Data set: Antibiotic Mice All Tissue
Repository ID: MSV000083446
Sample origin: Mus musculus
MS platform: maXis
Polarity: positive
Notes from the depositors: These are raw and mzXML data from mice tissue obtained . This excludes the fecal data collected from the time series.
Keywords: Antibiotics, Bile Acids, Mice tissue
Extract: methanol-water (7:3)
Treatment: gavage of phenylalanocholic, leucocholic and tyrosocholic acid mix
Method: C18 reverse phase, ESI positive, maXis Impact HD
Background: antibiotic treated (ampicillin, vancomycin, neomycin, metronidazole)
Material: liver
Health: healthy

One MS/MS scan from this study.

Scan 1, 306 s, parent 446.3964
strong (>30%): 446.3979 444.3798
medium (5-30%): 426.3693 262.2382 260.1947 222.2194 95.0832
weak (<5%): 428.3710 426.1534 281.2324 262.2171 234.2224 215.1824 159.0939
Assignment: Best ion formula, uncertain: C29H52NO2+. This scan alone may not settle the call.
